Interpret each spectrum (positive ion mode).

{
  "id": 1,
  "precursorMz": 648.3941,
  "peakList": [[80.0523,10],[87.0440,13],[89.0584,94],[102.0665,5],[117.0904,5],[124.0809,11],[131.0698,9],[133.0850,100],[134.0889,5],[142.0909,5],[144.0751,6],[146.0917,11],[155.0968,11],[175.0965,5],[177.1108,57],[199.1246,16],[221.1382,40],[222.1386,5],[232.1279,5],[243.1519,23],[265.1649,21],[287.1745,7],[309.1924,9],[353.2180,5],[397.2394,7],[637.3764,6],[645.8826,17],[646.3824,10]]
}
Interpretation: Best ion formula, uncertain: C32H58NO12+. This scan alone may not settle the call. Elutes at 3.7 min.
Peaks:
m/z 87.0440 C4H7O2+
m/z 117.0904 C6H13O2+
m/z 131.0698 C6H11O3+
m/z 133.0850 C6H13O3+
m/z 175.0965 C8H15O4+
m/z 221.1382 C10H21O5+
m/z 265.1649 C12H25O6+
m/z 353.2180 C16H33O8+

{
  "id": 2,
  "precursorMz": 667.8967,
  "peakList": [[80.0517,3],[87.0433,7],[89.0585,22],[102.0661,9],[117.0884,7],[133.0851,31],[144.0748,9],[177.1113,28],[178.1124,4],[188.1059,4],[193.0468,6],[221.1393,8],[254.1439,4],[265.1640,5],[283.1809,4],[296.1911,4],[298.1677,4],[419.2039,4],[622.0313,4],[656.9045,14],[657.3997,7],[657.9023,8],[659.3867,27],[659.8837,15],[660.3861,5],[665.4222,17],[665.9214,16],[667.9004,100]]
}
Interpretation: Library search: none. No formula scored well. Small ions: 89.0585 C4H9O2+, 87.0433 C4H7O2+. Possible markers: 89.0585 (polyethylene glycol unit). Elutes at 3.7 min.

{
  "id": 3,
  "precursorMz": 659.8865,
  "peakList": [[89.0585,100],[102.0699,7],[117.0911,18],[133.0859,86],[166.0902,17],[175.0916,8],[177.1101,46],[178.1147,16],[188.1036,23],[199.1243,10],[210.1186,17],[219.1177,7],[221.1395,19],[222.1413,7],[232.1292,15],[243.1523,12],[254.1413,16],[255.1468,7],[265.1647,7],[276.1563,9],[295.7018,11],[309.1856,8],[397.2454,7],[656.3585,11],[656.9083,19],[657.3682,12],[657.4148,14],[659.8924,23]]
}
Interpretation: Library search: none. No formula scored well. Small ions: 133.0859 C6H13O3+, 117.0911 C6H13O2+. Possible markers: 133.0859 (polyethylene glycol unit). Elutes at 3.7 min.

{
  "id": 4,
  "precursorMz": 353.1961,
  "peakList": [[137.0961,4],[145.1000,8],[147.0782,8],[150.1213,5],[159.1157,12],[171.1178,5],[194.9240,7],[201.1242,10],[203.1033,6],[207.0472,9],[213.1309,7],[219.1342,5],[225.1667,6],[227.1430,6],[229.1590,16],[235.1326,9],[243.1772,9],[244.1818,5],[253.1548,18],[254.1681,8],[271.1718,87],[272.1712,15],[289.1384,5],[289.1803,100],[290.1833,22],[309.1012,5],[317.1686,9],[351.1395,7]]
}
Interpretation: Likely formula C19H28O6 ([M+H]+, ion C19H29O6+). Elutes at 3.7 min.

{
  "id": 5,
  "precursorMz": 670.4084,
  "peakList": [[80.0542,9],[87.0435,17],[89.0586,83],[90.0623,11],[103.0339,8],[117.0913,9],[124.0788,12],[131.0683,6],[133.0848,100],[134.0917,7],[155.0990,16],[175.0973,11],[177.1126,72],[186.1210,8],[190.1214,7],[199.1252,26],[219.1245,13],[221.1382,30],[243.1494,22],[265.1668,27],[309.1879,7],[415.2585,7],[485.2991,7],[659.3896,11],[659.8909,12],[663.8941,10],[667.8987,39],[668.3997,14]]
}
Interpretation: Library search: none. Ranked ion formulas (unconfirmed): C35H61NO9P+ (score 0.15, explains 65%). Small ions: 117.0913 C6H13O2+, 89.0586 C4H9O2+, 87.0435 C4H7O2+. Possible markers: 89.0586 (polyethylene glycol unit). Elutes at 3.7 min.

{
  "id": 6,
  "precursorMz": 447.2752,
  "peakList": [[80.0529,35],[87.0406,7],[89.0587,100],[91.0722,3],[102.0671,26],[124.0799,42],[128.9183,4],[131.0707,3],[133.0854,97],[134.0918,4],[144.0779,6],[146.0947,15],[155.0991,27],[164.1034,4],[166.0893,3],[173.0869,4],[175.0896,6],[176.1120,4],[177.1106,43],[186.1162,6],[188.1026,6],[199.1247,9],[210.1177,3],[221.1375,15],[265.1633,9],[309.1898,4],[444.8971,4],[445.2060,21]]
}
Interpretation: Best ion formula, uncertain: C26H39O6+. Another ion of the same compound would help confirm this. Elutes at 3.7 min.
Peaks:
m/z 265.1633 C12H25O6+

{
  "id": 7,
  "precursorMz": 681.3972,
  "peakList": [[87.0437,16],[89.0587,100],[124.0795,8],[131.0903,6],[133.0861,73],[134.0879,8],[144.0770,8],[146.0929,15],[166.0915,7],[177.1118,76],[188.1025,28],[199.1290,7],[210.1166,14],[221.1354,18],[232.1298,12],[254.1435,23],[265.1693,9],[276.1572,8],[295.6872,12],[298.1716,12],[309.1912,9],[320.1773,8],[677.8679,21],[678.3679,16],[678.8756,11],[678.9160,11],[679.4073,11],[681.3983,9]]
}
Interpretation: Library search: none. No formula scored well. Small ions: 133.0861 C6H13O3+, 89.0587 C4H9O2+, 87.0437 C4H7O2+. Possible markers: 133.0861 (polyethylene glycol unit), 89.0587 (polyethylene glycol unit). Elutes at 3.7 min.

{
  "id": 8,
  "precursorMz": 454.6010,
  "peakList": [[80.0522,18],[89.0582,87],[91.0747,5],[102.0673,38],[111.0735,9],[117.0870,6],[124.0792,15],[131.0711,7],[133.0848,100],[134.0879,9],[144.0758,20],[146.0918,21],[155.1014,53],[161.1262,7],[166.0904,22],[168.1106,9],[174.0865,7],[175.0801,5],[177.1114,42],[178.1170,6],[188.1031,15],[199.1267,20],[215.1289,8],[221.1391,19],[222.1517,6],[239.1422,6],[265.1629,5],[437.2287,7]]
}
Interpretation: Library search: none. No formula scored well. Small ions: 174.0865 C6H12N3O3+, 146.0918 C5H12N3O2+, 144.0758 C5H10N3O2+, 91.0747 C4H11O2+. Elutes at 3.7 min.

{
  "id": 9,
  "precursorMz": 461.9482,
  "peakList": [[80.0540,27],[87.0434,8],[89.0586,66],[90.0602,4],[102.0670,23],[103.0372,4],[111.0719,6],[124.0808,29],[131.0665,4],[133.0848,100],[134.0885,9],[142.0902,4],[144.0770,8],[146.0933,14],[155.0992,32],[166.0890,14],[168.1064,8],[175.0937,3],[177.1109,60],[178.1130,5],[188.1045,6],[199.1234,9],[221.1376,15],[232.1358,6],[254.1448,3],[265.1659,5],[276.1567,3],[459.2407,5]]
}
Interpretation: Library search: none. No formula scored well. Small ions: 89.0586 C4H9O2+, 87.0434 C4H7O2+. Possible markers: 89.0586 (polyethylene glycol unit). Elutes at 3.7 min.

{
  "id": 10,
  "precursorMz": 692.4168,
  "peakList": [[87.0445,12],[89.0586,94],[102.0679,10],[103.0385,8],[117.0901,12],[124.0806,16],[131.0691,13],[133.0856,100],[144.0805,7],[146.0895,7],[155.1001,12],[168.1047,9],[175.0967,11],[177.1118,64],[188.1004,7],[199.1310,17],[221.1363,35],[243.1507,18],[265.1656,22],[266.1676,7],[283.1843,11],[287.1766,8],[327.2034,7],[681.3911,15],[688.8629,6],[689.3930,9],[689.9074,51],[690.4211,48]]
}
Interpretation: Best ion formula, uncertain: C34H62NO13+. This scan alone may not settle the call. Elutes at 3.7 min.
Peaks:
m/z 87.0445 C4H7O2+
m/z 89.0586 C4H9O2+
m/z 103.0385 C4H7O3+
m/z 117.0901 C6H13O2+
m/z 131.0691 C6H11O3+
m/z 133.0856 C6H13O3+
m/z 144.0805 C10H10N+
m/z 175.0967 C8H15O4+
m/z 265.1656 C12H25O6+

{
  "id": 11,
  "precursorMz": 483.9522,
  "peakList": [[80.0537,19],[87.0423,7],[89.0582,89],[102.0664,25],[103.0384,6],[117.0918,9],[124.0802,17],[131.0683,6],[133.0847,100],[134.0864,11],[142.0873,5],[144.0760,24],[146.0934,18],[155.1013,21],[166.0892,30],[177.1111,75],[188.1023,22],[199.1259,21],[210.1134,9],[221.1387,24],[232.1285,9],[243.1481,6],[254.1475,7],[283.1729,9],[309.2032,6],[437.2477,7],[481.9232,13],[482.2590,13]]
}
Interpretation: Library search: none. No formula scored well. Small ions: 144.0760 C5H10N3O2+, 117.0918 C6H13O2+, 103.0384 C4H7O3+. Elutes at 3.8 min.

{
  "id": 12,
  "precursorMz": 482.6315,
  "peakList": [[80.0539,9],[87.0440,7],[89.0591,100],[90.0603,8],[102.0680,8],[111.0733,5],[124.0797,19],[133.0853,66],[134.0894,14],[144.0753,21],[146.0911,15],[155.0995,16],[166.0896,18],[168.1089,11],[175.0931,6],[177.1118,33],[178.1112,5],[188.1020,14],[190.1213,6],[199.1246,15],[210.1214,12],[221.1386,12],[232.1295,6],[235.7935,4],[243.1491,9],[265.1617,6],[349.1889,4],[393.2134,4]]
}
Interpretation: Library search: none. No formula scored well. Small ions: 146.0911 C5H12N3O2+, 89.0591 C4H9O2+, 87.0440 C4H7O2+. Possible markers: 89.0591 (polyethylene glycol unit). Elutes at 3.8 min.

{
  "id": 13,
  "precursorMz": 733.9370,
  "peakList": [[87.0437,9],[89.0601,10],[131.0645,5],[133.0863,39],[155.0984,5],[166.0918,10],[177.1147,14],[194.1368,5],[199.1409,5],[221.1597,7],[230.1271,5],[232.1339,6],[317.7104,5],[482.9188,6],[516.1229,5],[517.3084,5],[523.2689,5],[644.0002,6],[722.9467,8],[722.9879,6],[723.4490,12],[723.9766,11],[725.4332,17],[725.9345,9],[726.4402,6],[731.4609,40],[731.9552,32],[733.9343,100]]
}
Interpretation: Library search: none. No formula scored well. Small ions: 133.0863 C6H13O3+, 89.0601 C4H9O2+, 87.0437 C4H7O2+. Possible markers: 133.0863 (polyethylene glycol unit), 89.0601 (polyethylene glycol unit). Elutes at 3.8 min.

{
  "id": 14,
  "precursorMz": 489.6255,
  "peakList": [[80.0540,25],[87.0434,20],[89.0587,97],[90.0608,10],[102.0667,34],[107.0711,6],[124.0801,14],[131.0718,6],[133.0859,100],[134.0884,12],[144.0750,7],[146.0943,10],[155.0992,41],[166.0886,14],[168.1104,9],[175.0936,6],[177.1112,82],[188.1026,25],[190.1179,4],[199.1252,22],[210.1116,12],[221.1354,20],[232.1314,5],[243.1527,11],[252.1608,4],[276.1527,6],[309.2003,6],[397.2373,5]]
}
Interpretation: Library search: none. No formula scored well. Small ions: 133.0859 C6H13O3+, 107.0711 C4H11O3+, 89.0587 C4H9O2+, 87.0434 C4H7O2+. Possible markers: 133.0859 (polyethylene glycol unit), 89.0587 (polyethylene glycol unit). Elutes at 3.8 min.

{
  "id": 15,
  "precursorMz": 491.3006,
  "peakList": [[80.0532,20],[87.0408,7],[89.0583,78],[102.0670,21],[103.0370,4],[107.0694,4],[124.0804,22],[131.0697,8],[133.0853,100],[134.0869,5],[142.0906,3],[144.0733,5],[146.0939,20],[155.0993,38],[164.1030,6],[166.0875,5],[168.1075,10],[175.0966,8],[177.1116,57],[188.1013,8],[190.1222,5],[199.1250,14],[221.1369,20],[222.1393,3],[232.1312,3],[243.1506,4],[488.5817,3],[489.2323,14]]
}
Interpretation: Best ion formula, uncertain: C28H43O7+. This scan alone may not settle the call. Elutes at 3.8 min.
Peaks:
m/z 131.0697 C6H11O3+
m/z 175.0966 C8H15O4+

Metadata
Organism: Homo sapiens
Acquired on: maXis
Study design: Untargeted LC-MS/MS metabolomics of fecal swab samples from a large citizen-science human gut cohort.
Clinical group: healthy
Material: feces
Extract: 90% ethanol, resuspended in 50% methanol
Title: AmericanGut3K dataset
Repository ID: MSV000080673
